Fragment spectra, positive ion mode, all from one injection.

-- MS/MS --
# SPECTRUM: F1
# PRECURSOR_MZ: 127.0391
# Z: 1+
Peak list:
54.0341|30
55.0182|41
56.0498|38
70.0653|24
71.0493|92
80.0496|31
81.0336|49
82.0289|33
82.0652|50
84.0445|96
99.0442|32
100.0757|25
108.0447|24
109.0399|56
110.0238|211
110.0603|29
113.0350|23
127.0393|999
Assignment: Neutral losses: CO to 99.0442, CH2O2 to 81.0336. By mass alone: 113.0350 C4H5N2O2+, 99.0442 C5H7O2+, 82.0289 C4H4NO+, 81.0336 C5H5O+, 71.0493 C4H7O+, 55.0182 C3H3O+, 54.0341 C3H4N+. Eluted at 7.6 min. Energy setting: 53.

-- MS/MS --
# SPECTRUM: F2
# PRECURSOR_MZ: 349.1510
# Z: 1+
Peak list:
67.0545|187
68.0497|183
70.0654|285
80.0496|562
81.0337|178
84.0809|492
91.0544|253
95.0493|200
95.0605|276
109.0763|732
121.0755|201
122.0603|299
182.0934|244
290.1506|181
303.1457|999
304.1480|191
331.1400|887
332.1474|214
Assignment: Neutral losses: H2O to 331.1400, CH2O2 to 303.1457. Tentative formulas, best first: C16H21N4O5+ (score 0.88, explains 92%). The first would be C16H20N4O5 as [M+H]+. Under C16H21N4O5+: main product ions: 331.1400 C16H19N4O4+, 303.1457 C15H19N4O3+, 290.1506 C15H20N3O3+, 182.0934 C8H12N3O2+, 122.0603 C7H8NO+, 121.0755 C7H9N2+, 109.0763 C6H9N2+, 95.0605 C5H7N2+, 95.0493 C6H7O+, 91.0544 C7H7+, 84.0809 C5H10N+, 81.0337 C5H5O+, 80.0496 C5H6N+, 70.0654 C4H8N+, 68.0497 C4H6N+, 67.0545 C5H7+. Eluted at 7.6 min. Energy setting: 53.

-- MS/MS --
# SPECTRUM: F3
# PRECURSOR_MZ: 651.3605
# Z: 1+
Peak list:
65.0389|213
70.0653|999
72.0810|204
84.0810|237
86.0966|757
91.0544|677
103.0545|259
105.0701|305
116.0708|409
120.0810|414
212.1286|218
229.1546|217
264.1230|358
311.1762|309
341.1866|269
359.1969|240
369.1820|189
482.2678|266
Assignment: By mass alone: 120.0810 C8H10N+, 116.0708 C5H10NO2+, 105.0701 C8H9+, 103.0545 C8H7+, 91.0544 C7H7+, 86.0966 C5H12N+, 84.0810 C5H10N+, 72.0810 C4H10N+, 70.0653 C4H8N+, 65.0389 C5H5+. Possible markers: 120.0810 (phenylalanine immonium), 91.0544 (benzyl or tropylium), 86.0966 (leucine or isoleucine immonium). Tentative formulas, best first: C32H51N4O10+ (score 0.23, explains 100%). Eluted at 7.6 min. Energy setting: 53.

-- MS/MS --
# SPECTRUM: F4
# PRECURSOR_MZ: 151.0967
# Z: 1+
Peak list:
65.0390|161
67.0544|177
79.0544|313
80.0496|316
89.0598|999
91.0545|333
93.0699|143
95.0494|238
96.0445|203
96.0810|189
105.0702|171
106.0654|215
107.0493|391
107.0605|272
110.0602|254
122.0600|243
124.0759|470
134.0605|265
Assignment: Composition C6H15O4+; not identified further. Some main peaks are unassigned, so the spectrum may be mixed. Eluted at 7.6 min. Energy setting: 53.

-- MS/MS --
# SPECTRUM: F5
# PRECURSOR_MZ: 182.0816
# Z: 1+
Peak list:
65.0389|42 [C5H5+]
67.0544|41 [C5H7+]
80.0496|54 [C5H6N+]
91.0544|62 [C7H7+ loss of C2H5NO3]
94.0654|98 [C6H8N+ loss of C3H4O3]
95.0493|60 [C6H7O+ loss of C3H5NO2]
95.0605|54
96.0446|40 [C5H6NO+ loss of C4H6O2]
110.0603|193 [C6H8NO+ loss of C3H4O2]
122.0603|79 [C7H8NO+ loss of C2H4O2]
124.0760|65 [C7H10NO+ loss of C2H2O2]
136.0760|126 [C8H10NO+ loss of CH2O2]
137.0599|40 [C8H9O2+ loss of CH3NO]
139.0633|98 [C7H9NO2+•]
154.0867|72 [C8H12NO2+ loss of CO]
164.0709|125 [C9H10NO2+ loss of H2O]
165.0550|62 [C9H9O3+ loss of NH3]
182.0816|999 [C9H12NO3+ precursor]
Assignment: Likely formula C9H11NO3 ([M+H]+, ion C9H12NO3+). Estimated probability 0.72. Eluted at 7.6 min. Energy setting: 53.

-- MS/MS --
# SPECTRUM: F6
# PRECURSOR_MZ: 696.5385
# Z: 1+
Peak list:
83.0857|48 [C6H11+]
100.1122|310 [C6H14N+]
111.0442|43 [C6H7O2+]
128.0708|35
182.1545|58 [C11H20NO+]
209.1654|250 [C12H21N2O+]
210.1496|330 [C12H20NO2+]
211.1530|37
226.1916|44 [C12H24N3O+]
228.1600|32
271.0815|59
326.2804|58 [C18H36N3O2+]
336.2280|47 [C18H30N3O3+]
355.2632|42 [C24H35O2+]
373.2745|31
661.5026|48 [C36H65N6O5+ loss of H2O + NH3]
679.5120|999 [C36H67N6O6+ loss of NH3]
680.5148|460
Assignment: Tentatively O=C1CCCCC(=O)NCCCCCCNC(=O)CCCCC(=O)NCCCCCCNC(=O)CCCCC(=O)NCCCCCCN1 or a related isomer (C36H66N6O6, [M+NH4]+). Estimated probability 0.51. Eluted at 7.6 min. Energy setting: 53.
Chance of each structure for C36H66N6O6 [M+NH4]+: O=C1CCCCC(=O)NCCCCCCNC(=O)CCCCC(=O)NCCCCCCNC(=O)CCCCC(=O)NCCCCCCN1: 35%; other: 65%

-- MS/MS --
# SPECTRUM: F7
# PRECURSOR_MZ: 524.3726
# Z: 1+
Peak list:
67.0545|257 [C5H7+]
70.0654|999 [C4H8N+]
72.0810|219 [C4H10N+]
79.0544|349 [C6H7+]
81.0337|236 [C5H5O+]
82.0653|195 [C5H8N+]
84.0445|189 [C4H6NO+]
84.0810|621 [C5H10N+]
86.0966|735 [C5H12N+]
91.0544|489 [C7H7+]
95.0493|263 [C6H7O+]
104.1072|577 [C5H14NO+]
105.0701|220 [C8H9+]
110.0714|322
116.0707|190 [C5H10NO2+]
120.0811|323 [C8H10N+]
127.0394|248 [C6H7O3+]
184.0741|713 [C5H15NO4P+]
Assignment: Tentative composition C26H55NO7P+. The call may need more than this one scan. Estimated probability 0.56. The spectrum may be mixed. Eluted at 7.6 min. Energy setting: 53.

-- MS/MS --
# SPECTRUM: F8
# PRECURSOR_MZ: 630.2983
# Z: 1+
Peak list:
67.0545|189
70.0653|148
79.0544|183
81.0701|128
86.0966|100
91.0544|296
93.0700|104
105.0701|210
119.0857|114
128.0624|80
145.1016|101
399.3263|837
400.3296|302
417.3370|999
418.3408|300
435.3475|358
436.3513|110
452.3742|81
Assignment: By mass alone: 145.1016 C11H13+, 119.0857 C9H11+, 105.0701 C8H9+, 93.0700 C7H9+, 91.0544 C7H7+, 86.0966 C5H12N+, 81.0701 C6H9+, 79.0544 C6H7+, 70.0653 C4H8N+, 67.0545 C5H7+. Possible markers: 91.0544 (benzyl or tropylium). Eluted at 7.6 min. Energy setting: 53.

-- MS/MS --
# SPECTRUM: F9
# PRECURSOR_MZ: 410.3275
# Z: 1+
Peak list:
65.0388|258 [C5H5+]
67.0545|544 [C5H7+]
70.0653|820 [C4H8N+]
79.0544|593 [C6H7+]
80.0496|223 [C5H6N+]
81.0337|348 [C5H5O+]
81.0700|404 [C6H9+]
84.0809|658 [C5H10N+]
85.0285|233 [C4H5O2+]
91.0544|999 [C7H7+]
93.0699|257 [C7H9+]
95.0493|549 [C6H7O+]
95.0857|263 [C7H11+]
105.0701|377 [C8H9+]
115.0545|302 [C9H7+]
127.0393|241 [C6H7O3+]
177.0552|272 [C10H9O3+]
357.2797|696 [C24H37O2+ loss of 2 H2O + NH3]
Assignment: Tentative composition C24H44NO4+. Estimated probability 0.61. The spectrum may be mixed. Eluted at 7.6 min. Energy setting: 53.

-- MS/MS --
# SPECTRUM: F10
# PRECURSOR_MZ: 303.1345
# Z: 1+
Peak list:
60.0447|128 [C2H6NO+]
61.0287|50 [C2H5O2+]
72.0810|56 [C4H10N+]
86.0966|61 [C5H12N+]
91.0544|70 [C7H7+]
110.0715|88
115.0545|318 [C9H7+]
140.0498|106 [C10H6N+]
167.0606|71 [C11H7N2+]
167.0734|63
195.0923|999 [C13H11N2+]
196.0958|152
206.0843|105 [C14H10N2+•]
207.0919|133 [C14H11N2+ loss of C2H8O4]
284.2955|116
285.1239|780 [C16H17N2O3+ loss of H2O]
286.1287|153
303.1339|994 [C16H19N2O4+ precursor]
Assignment: Tentatively Aspergillspin B, OCC(O)C(O)CC(O)c1nccc2c1[nH]c1ccccc12 (C16H18N2O4, [M+H]+). Class: Harmala alkaloids. Estimated probability 0.57. Eluted at 7.6 min. Energy setting: 53.
Chance of each structure for C16H18N2O4 [M+H]+: Aspergillspin B, OCC(O)C(O)CC(O)c1nccc2c1[nH]c1ccccc12: 57%; other: 43%

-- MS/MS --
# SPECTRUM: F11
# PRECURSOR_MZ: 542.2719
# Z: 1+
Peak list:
67.0545|179 [C5H7+]
69.0701|189 [C5H9+]
70.0653|573 [C4H8N+]
72.0810|213 [C4H10N+]
81.0336|190 [C5H5O+]
84.0811|213 [C5H10N+]
86.0966|999 [C5H12N+]
91.0545|311 [C7H7+]
120.0811|210 [C8H10N+]
126.0553|267 [C6H8NO2+]
144.1023|176 [C7H14NO2+]
166.0502|386 [C8H8NO3+]
184.0743|254 [C9H12O4+•]
251.1394|640 [C13H19N2O3+]
279.1349|205 [C14H19N2O4+]
279.1710|176 [C15H23N2O3+]
458.2301|347 [C24H32N3O6+ loss of CH8O4]
542.2698|341 [C25H40N3O10+ precursor]
Assignment: Tentative composition C25H40N3O10+. The call may need more than this one scan. Estimated probability 0.56. Eluted at 7.6 min. Energy setting: 53.

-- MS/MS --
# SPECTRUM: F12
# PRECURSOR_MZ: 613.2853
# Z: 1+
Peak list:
67.0545|146 [C5H7+]
70.0653|305 [C4H8N+]
79.0544|184 [C6H7+]
86.0966|211 [C5H12N+]
91.0544|286 [C7H7+]
105.0701|217 [C8H9+]
126.0222|337 [C2H8NO3S+]
208.0647|128 [C7H14NO4S+]
209.1334|128 [C16H17+]
319.2418|143
337.2530|352
462.2684|999
463.2715|345
480.2787|469
481.2812|179
498.2899|361
499.2944|163
516.3001|150 [C26H46NO7S+ loss of H3NO3S]
Assignment: Composition C26H49N2O10S2+; not identified further. Class: Steroids and steroid derivatives. Estimated probability 0.99. Eluted at 7.6 min. Energy setting: 53.

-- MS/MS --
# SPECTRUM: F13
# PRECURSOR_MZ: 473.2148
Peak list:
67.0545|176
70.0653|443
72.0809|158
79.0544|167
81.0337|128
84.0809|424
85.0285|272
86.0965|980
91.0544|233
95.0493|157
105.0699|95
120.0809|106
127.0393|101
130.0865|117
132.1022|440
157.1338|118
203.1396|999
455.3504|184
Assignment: By mass alone: 157.1338 C8H17N2O+, 132.1022 C6H14NO2+, 130.0865 C6H12NO2+, 127.0393 C6H7O3+, 120.0809 C8H10N+, 105.0699 C8H9+, 95.0493 C6H7O+, 91.0544 C7H7+, 86.0965 C5H12N+, 85.0285 C4H5O2+, 84.0809 C5H10N+, 81.0337 C5H5O+, 79.0544 C6H7+, 72.0809 C4H10N+, 70.0653 C4H8N+, 67.0545 C5H7+. Possible markers: 91.0544 (benzyl or tropylium), 86.0965 (leucine or isoleucine immonium), 84.0809 (lysine or pipecolate immonium). Tentative formulas, best first: C21H33N2O10+ (score 0.27, explains 92%). Eluted at 7.6 min. Energy setting: 53.

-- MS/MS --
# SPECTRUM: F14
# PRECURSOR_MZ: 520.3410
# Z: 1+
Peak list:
67.0545|248 [C5H7+]
70.0653|999 [C4H8N+]
72.0810|256 [C4H10N+]
79.0543|261 [C6H7+]
81.0337|205 [C5H5O+]
84.0810|585 [C5H10N+]
85.0286|221 [C4H5O2+]
86.0966|732 [C5H12N+]
91.0544|375 [C7H7+]
95.0493|224 [C6H7O+]
103.0542|170 [C8H7+]
104.1072|561 [C5H14NO+]
107.0494|884 [C7H7O+]
120.0811|276 [C8H10N+]
184.0739|788 [C5H15NO4P+]
206.1182|652 [C12H16NO2+]
476.2514|198
520.3483|222
Assignment: Tentatively the lipid LPC 18:2 (C26H50NO7P, [M+H]+). Estimated probability 0.58. The spectrum may be mixed. Eluted at 7.6 min. Energy setting: 53.

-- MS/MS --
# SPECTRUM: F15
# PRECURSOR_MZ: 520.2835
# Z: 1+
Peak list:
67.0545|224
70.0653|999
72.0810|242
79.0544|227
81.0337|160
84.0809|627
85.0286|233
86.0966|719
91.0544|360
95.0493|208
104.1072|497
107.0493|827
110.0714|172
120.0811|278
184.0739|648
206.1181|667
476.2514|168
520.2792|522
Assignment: By mass alone: 120.0811 C8H10N+, 110.0714 C5H8N3+, 107.0493 C7H7O+, 104.1072 C5H14NO+, 95.0493 C6H7O+, 91.0544 C7H7+, 86.0966 C5H12N+, 85.0286 C4H5O2+, 84.0809 C5H10N+, 81.0337 C5H5O+, 79.0544 C6H7+, 72.0810 C4H10N+, 70.0653 C4H8N+, 67.0545 C5H7+. Possible markers: 120.0811 (phenylalanine immonium), 110.0714 (histidine immonium), 104.1072 (choline). The spectrum may be mixed. Eluted at 7.6 min. Energy setting: 53.

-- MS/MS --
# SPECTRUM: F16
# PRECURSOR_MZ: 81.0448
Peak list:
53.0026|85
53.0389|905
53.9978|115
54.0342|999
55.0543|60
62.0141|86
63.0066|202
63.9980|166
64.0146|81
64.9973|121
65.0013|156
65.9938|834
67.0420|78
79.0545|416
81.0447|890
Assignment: Likely formula C4H4N2 ([M+H]+, ion C4H5N2+). Eluted at 7.6 min. Energy setting: 53.

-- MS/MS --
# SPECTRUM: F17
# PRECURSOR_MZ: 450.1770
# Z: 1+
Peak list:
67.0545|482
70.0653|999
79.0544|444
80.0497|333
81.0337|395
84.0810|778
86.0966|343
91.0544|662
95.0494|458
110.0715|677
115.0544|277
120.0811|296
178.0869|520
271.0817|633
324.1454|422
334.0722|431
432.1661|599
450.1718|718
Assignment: Neutral losses: H2O to 432.1661. By mass alone: 120.0811 C8H10N+, 115.0544 C9H7+, 110.0715 C5H8N3+, 95.0494 C6H7O+, 91.0544 C7H7+, 86.0966 C5H12N+, 84.0810 C5H10N+, 81.0337 C5H5O+, 80.0497 C5H6N+, 79.0544 C6H7+, 70.0653 C4H8N+, 67.0545 C5H7+. Possible markers: 120.0811 (phenylalanine immonium), 110.0715 (histidine immonium), 91.0544 (benzyl or tropylium). The spectrum may be mixed. Eluted at 7.6 min. Energy setting: 53.

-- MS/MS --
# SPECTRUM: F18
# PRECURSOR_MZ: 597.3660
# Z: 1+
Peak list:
70.0653|72 [C4H8N+]
79.0545|46 [C6H7+]
86.0967|35
91.0544|60 [C7H7+]
95.0493|35
106.0654|56 [C7H8N+]
120.0810|209 [C8H10N+]
121.0893|131 [C8H11N+•]
180.1023|999 [C10H14NO2+]
181.1058|175
303.1706|48 [C17H23N2O3+]
304.1742|50
305.1861|139 [C17H25N2O3+]
306.1887|39
345.1814|44 [C19H25N2O4+]
346.1850|54
471.2670|37
597.3613|39 [C33H49N4O6+ precursor]
Assignment: Tentative composition C33H49N4O6+. Estimated probability 0.62. Eluted at 7.5 min. Energy setting: 53.

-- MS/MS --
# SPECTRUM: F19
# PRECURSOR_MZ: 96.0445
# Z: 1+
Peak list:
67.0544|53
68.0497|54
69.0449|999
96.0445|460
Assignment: Tentative composition C5H6NO+. The call may need more than this one scan. Some main peaks are unassigned, so the spectrum may be mixed. Eluted at 7.7 min. Energy setting: 53.

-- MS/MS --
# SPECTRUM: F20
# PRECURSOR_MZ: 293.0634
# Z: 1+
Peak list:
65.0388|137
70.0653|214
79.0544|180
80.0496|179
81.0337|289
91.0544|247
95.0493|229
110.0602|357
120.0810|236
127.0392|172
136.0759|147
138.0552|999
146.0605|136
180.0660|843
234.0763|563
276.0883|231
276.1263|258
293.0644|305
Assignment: By mass alone: 138.0552 C7H8NO2+, 127.0392 C6H7O3+, 110.0602 C6H8NO+, 95.0493 C6H7O+, 91.0544 C7H7+, 81.0337 C5H5O+, 80.0496 C5H6N+, 79.0544 C6H7+, 70.0653 C4H8N+, 65.0388 C5H5+. Possible markers: 91.0544 (benzyl or tropylium), 70.0653 (proline immonium). The spectrum may be mixed. Eluted at 7.6 min. Energy setting: 53.

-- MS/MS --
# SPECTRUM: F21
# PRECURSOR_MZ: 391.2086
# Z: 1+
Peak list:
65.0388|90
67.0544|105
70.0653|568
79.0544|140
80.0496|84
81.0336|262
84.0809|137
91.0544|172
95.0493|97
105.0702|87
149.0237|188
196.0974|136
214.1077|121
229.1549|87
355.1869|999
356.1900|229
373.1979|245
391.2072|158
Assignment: Neutral losses: H2O to 373.1979, 2 H2O to 355.1869. Tentative formulas, best first: C17H31N2O8+ (score 0.78, explains 91%). The first would be C17H30N2O8 as [M+H]+. Under C17H31N2O8+: assigned ions: 373.1979 C17H29N2O7+, 355.1869 C17H27N2O6+, 229.1549 C11H21N2O3+, 214.1077 C10H16NO4+, 196.0974 C10H14NO3+, 149.0237 C8H5O3+, 105.0702 C8H9+, 95.0493 C6H7O+, 91.0544 C7H7+, 84.0809 C5H10N+, 81.0336 C5H5O+, 80.0496 C5H6N+, 79.0544 C6H7+, 70.0653 C4H8N+, 67.0544 C5H7+, 65.0388 C5H5+. Eluted at 7.5 min. Energy setting: 53.

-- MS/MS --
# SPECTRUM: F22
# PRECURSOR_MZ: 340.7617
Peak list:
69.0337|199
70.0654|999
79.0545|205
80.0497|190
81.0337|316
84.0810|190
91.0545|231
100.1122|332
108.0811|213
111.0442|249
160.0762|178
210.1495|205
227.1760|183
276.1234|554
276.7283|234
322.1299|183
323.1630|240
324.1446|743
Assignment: By mass alone: 111.0442 C6H7O2+, 108.0811 C7H10N+, 100.1122 C6H14N+, 91.0545 C7H7+, 84.0810 C5H10N+, 81.0337 C5H5O+, 80.0497 C5H6N+, 79.0545 C6H7+, 70.0654 C4H8N+, 69.0337 C4H5O+. Possible markers: 91.0545 (benzyl or tropylium), 84.0810 (lysine or pipecolate immonium), 70.0654 (proline immonium). The spectrum may be mixed. Eluted at 7.6 min. Energy setting: 53.

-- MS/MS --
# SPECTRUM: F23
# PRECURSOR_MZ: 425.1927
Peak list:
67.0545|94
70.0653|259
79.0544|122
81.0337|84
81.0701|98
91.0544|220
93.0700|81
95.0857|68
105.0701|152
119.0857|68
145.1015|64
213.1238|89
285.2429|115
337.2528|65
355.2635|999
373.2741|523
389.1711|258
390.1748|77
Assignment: Tentative composition C20H29N2O8+. The call may need more than this one scan. Some main peaks are unassigned, so the spectrum may be mixed. Eluted at 7.6 min. Energy setting: 53.

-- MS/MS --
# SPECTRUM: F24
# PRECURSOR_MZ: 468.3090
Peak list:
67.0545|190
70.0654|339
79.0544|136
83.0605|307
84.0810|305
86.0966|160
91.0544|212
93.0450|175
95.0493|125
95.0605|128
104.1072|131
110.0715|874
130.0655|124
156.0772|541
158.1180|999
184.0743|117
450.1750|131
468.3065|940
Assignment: By mass alone: 158.1180 C8H16NO2+, 156.0772 C6H10N3O2+, 130.0655 C9H8N+, 110.0715 C5H8N3+, 104.1072 C5H14NO+, 95.0605 C5H7N2+, 95.0493 C6H7O+, 93.0450 C5H5N2+, 91.0544 C7H7+, 86.0966 C5H12N+, 84.0810 C5H10N+, 83.0605 C4H7N2+, 79.0544 C6H7+, 70.0654 C4H8N+, 67.0545 C5H7+. Possible markers: 110.0715 (histidine immonium), 91.0544 (benzyl or tropylium), 84.0810 (lysine or pipecolate immonium). Tentative formulas, best first: C25H38N7O2+ (score 0.31, explains 96%). The spectrum may be mixed. Eluted at 7.6 min. Energy setting: 53.

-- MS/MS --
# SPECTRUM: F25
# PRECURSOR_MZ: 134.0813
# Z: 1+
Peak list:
56.0498|278 [C3H6N+ loss of C2H6O3]
74.0602|999 [C3H8NO+ loss of C2H4O2]
75.0634|46
79.0544|88
88.0392|47 [C3H6NO2+ loss of C2H6O]
91.0543|97
93.0699|35
95.0491|37
102.0550|45 [C4H8NO2+ loss of CH4O]
105.0701|109
107.0854|43
116.0709|78 [C5H10NO2+ loss of H2O]
134.0814|135 [C5H12NO3+ precursor]
Assignment: Tentative composition C5H12NO3+. The call may need more than this one scan. Estimated probability 0.84. Eluted at 7.6 min. Energy setting: 53.
Chance of each structure for C5H11NO3 [M+H]+: methyl (2S)-2-amino-4-hydroxybutanoate, COC(=O)C(N)CCO (in silico): 9%; methyl (2S,3S)-2-amino-3-hydroxybutanoate, COC(=O)C(N)C(C)O: 4%; other: 87%

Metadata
Organism listed for the study: Mus musculus
Mass spectrometer: Thermo Q Exactive Orbitrap
Sample: chromatography: HILIC; Merck SeQuant ZIC-pHILIC (150 x 2.1mm,5um); material: Feces
Data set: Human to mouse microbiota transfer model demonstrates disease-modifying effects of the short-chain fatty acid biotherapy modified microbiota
